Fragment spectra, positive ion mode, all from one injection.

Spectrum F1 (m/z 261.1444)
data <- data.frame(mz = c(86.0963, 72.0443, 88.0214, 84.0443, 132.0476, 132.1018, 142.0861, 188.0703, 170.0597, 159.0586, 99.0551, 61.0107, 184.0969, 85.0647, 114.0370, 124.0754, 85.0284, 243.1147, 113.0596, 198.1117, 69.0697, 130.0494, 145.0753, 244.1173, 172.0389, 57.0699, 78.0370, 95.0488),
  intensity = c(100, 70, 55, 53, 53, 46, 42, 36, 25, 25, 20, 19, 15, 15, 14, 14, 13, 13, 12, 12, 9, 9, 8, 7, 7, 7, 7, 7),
  label = c("C5H12N+", "C3H6NO+", NA, "C4H6NO+", NA, "C6H14NO2+", "C7H12NO2+", NA, NA, NA, "C4H7N2O+", NA, "C9H14NO3+", "C5H9O+", NA, "C7H10NO+", "C4H5O2+", NA, "C6H9O2+", "C10H16NO3+", "C5H9+", "C5H8NO3+", "C9H9N2+", "C11H18NO5+", NA, "C4H9+", NA, "C6H7O+"))
-> Tentatively gamma-Glutamylleucine, CC(C)CC(NC(=O)CCC(N)C(=O)O)C(=O)O or a related isomer (C11H20N2O5, [M+H]+). Likely class: Carboxylic acids and derivatives. Observed at 3.4 min.
Chance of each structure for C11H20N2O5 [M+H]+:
- gamma-Glutamylleucine, CC(C)CC(NC(=O)CCC(N)C(=O)O)C(=O)O: 0.34
- gamma-Glu-Ile, CCC(C)C(NC(=O)CCC(N)C(=O)O)C(=O)O: 0.13
- Glu-Leu, CC(C)CC(NC(=O)C(N)CCC(=O)O)C(=O)O: 0.05
- 2-[[(4S)-4-amino-4-carboxybutanoyl]amino]hexanoic acid, CCCCC(NC(=O)CCC(N)C(=O)O)C(=O)O: 0.04
- none of these: 0.44

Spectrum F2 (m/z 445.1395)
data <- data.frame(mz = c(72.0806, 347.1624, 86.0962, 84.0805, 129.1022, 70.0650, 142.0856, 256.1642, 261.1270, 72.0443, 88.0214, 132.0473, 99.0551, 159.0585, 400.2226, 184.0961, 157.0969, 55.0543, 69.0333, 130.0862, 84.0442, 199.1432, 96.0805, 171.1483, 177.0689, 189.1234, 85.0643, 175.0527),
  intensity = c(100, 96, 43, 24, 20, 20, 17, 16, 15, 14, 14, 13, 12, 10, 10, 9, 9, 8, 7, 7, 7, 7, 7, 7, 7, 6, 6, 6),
  label = c("C4H10N+", "C15H27N2O5S+", "C5H12N+", "C5H10N+", "C6H13N2O+", "C4H8N+", "C7H12NO2+", NA, "C11H21N2O3S+", "C3H6NO+", "C3H6NS+", "C5H10NOS+", "C4H7N2O+", "C6H11N2OS+", NA, "C9H14NO3+", "C7H13N2O2+", "C4H7+", "C4H5O+", "C6H12NO2+", "C4H6NO+", "C10H19N2O2+", "C6H10N+", "C9H19N2O+", NA, "C8H17N2O3+", "C5H9O+", "C6H11N2O2S+"))
-> Likely formula C15H29N2O9PS ([M+H]+, ion C15H30N2O9PS+). Observed at 3.7 min.
Chance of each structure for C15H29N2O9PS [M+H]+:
- CC(O)CC(=O)SCCNC(=O)CCNC(=O)C(O)C(C)(C)COP(=O)(O)O (in silico): 0.12
- none of these: 0.88

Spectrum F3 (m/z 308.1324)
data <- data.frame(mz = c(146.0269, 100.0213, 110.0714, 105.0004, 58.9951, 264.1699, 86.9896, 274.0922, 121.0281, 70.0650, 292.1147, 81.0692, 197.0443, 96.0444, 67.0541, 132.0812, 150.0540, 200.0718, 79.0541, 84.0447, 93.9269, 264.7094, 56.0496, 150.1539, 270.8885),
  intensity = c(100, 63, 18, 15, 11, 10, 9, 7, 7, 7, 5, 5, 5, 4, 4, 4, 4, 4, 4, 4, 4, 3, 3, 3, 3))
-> By mass alone: 110.0714 C5H8N3+, 70.0650 C4H8N+. Formula: undetermined. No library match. Observed at 3.8 min.

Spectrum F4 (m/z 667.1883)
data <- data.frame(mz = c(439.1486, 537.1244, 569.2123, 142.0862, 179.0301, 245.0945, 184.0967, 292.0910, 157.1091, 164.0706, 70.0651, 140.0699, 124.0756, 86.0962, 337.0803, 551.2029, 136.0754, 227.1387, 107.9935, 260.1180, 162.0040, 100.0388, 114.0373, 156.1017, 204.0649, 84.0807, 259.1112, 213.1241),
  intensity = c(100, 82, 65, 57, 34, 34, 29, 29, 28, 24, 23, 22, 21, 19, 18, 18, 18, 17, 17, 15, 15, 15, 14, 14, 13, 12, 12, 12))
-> Precursor loses H3PO4 to 569.2123. By mass alone: 156.1017 C8H14NO2+, 142.0862 C7H12NO2+, 136.0754 C8H10NO+, 124.0756 C7H10NO+, 100.0388 C4H6NO2+, 86.0962 C5H12N+, 84.0807 C5H10N+, 70.0651 C4H8N+. Formula: undetermined. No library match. Observed at 4.0 min.

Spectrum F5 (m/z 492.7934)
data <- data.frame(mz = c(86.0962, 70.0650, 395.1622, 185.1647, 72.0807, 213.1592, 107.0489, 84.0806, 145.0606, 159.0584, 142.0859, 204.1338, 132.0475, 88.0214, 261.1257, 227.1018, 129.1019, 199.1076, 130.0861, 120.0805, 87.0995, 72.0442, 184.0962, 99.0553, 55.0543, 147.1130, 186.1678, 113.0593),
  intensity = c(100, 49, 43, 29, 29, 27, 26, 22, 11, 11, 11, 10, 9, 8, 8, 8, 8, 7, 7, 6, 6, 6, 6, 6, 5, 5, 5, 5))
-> By mass alone: 145.0606 C5H9N2O3+, 142.0859 C7H12NO2+, 130.0861 C6H12NO2+, 129.1019 C6H13N2O+, 120.0805 C8H10N+, 107.0489 C7H7O+, 99.0553 C4H7N2O+, 86.0962 C5H12N+, 84.0806 C5H10N+, 72.0807 C4H10N+, 72.0442 C3H6NO+, 70.0650 C4H8N+, 55.0543 C4H7+. Formula: undetermined. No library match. Observed at 4.3 min.

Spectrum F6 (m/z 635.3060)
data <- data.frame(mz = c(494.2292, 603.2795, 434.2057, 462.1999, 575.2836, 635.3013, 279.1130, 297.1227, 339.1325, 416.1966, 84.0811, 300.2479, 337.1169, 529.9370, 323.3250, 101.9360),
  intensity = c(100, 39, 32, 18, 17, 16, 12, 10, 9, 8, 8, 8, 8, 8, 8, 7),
  label = c(NA, "C33H39N4O7+", "C25H28N3O4+", "C26H28N3O5+", "C32H39N4O6+", "precursor", "C17H15N2O2+", "C17H17N2O3+", "C19H19N2O4+", "C25H26N3O3+", "C5H10N+", NA, "C19H17N2O4+", NA, NA, NA))
-> Likely formula C34H42N4O8 ([M+H]+, ion C34H43N4O8+). Observed at 5.8 min.

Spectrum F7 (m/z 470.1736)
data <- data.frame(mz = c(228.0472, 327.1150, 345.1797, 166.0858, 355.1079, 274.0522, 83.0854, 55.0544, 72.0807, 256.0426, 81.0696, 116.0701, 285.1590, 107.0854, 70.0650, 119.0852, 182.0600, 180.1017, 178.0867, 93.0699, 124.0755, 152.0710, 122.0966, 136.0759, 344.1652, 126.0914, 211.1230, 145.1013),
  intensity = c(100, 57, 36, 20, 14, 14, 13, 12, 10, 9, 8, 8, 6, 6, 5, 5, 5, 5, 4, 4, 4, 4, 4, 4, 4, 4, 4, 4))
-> Ranked ion formulas (unconfirmed): C24H28N3O5S+, score 0.53. If right, neutral C24H27N3O5S, [M+H]+. Assuming C24H28N3O5S+: fragment formulas: 355.1079 C22H15N2O3+, 345.1797 C19H25N2O4+, 327.1150 C18H19N2O2S+, 285.1590 C17H21N2O2+, 274.0522 C14H12NO3S+, 256.0426 C14H10NO2S+, 228.0472 C13H10NOS+, 180.1017 C10H14NO2+, 178.0867 C10H12NO2+, 166.0858 C9H12NO2+, 152.0710 C8H10NO2+, 136.0759 C8H10NO+, 124.0755 C7H10NO+, 122.0966 C8H12N+, 119.0852 C9H11+, 116.0701 C5H10NO2+, 107.0854 C8H11+, 93.0699 C7H9+, 83.0854 C6H11+, 81.0696 C6H9+, 72.0807 C4H10N+, 70.0650 C4H8N+, 55.0544 C4H7+. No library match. Observed at 6.0 min.

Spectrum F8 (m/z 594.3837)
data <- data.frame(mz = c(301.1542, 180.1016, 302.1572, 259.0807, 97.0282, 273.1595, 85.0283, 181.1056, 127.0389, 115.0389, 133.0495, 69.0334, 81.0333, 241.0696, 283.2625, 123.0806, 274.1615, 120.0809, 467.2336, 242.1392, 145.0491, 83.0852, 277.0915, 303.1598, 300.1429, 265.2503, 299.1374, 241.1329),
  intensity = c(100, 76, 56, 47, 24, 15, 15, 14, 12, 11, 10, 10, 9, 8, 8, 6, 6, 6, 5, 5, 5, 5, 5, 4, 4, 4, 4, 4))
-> By mass alone: 133.0495 C5H9O4+, 127.0389 C6H7O3+, 123.0806 C8H11O+, 120.0809 C8H10N+, 115.0389 C5H7O3+, 97.0282 C5H5O2+, 85.0283 C4H5O2+, 81.0333 C5H5O+, 69.0334 C4H5O+. Formula: undetermined. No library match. Observed at 7.3 min.

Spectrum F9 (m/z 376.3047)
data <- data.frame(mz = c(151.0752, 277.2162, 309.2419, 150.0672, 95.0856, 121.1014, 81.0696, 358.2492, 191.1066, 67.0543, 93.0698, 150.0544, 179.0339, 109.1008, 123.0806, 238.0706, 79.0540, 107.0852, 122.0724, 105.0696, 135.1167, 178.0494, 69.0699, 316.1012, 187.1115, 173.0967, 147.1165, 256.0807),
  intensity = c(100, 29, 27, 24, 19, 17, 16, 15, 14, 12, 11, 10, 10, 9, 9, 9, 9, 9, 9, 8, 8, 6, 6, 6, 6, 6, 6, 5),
  label = c("C9H11O2+", "C18H29O2+", "C19H33O3+", "C9H10O2+•", "C7H11+", "C9H13+", "C6H9+", NA, "C12H15O2+", "C5H7+", "C7H9+", NA, NA, "C8H13+", "C8H11O+", NA, "C6H7+", "C8H11+", NA, "C8H9+", "C10H15+", NA, "C5H9+", NA, "C13H15O+", "C12H13O+", "C11H15+", NA))
-> Likely formula C20H38O5 ([M+NH4]+, ion C20H42NO5+). Likely class: Fatty Acyls. A better scan would help confirm this. Observed at 7.6 min.

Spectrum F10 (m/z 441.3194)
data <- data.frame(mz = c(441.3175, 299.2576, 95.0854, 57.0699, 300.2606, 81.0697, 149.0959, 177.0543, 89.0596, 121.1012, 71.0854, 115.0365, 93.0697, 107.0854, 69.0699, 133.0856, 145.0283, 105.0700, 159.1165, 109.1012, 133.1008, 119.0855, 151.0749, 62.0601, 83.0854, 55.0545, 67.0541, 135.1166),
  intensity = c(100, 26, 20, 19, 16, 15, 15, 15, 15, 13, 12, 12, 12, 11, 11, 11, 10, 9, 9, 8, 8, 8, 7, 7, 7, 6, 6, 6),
  label = c("precursor", "C18H35O3+", "C7H11+", "C4H9+", NA, "C6H9+", "C10H13O+", NA, NA, "C9H13+", "C5H11+", "C3H8NaO3+", "C7H9+", "C8H11+", "C5H9+", NA, NA, "C8H9+", "C12H15+", "C8H13+", "C10H13+", "C9H11+", "C9H11O2+", NA, "C6H11+", "C4H7+", "C5H7+", "C10H15+"))
-> Best ion formula, uncertain: C23H46NaO6+. Observed at 7.8 min.

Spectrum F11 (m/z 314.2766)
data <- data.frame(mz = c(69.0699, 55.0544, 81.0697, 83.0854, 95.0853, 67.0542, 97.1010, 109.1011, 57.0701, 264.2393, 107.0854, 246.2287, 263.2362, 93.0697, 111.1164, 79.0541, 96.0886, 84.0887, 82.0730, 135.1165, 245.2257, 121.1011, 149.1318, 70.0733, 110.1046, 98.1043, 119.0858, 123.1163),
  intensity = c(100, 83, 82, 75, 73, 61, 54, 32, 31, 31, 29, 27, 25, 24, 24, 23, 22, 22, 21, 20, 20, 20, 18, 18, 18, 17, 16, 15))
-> By mass alone: 111.1164 C8H15+, 109.1011 C8H13+, 107.0854 C8H11+, 97.1010 C7H13+, 95.0853 C7H11+, 93.0697 C7H9+, 83.0854 C6H11+, 81.0697 C6H9+, 79.0541 C6H7+, 69.0699 C5H9+, 67.0542 C5H7+, 57.0701 C4H9+, 55.0544 C4H7+. Formula: undetermined. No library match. Observed at 7.9 min.

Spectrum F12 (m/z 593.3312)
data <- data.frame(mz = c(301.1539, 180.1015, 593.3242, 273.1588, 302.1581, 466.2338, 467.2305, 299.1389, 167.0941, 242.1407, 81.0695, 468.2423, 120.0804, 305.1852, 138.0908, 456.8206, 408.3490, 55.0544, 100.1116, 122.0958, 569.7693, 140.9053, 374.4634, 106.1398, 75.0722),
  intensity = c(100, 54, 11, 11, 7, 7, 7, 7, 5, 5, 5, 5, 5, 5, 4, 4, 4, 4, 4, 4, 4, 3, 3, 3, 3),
  label = c("C17H21N2O3+", "C10H14NO2+", NA, "C16H21N2O2+", NA, "C26H32N3O5+", "C30H31N2O3+", "C17H19N2O3+", NA, NA, "C6H9+", NA, "C8H10N+", "C17H25N2O3+", "C8H12NO+", NA, NA, NA, NA, NA, NA, NA, NA, NA, NA))
-> Likely formula C33H44N4O6 ([M+H]+, ion C33H45N4O6+). Likely class: Tetrapyrroles and derivatives. Observed at 8.3 min.
Chance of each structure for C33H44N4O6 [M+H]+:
- Urobilinogen, CCC1=C(C)C(Cc2[nH]c(Cc3[nH]c(CC4NC(=O)C(C)=C4CC)c(C)c3CCC(=O)O)c(CCC(=O)O)c2C)NC1=O: 0.30
- none of these: 0.70

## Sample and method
Organism or sample type: Mus musculus
Instrument: Q Exactive
Study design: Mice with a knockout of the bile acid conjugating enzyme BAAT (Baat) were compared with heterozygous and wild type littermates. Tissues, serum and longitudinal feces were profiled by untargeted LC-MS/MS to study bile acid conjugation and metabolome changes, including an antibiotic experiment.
Extract: 70% methanol
Genotype: heterozygous Baat knockout
Material: feces
Study: BAAT knockout mouse metabolome
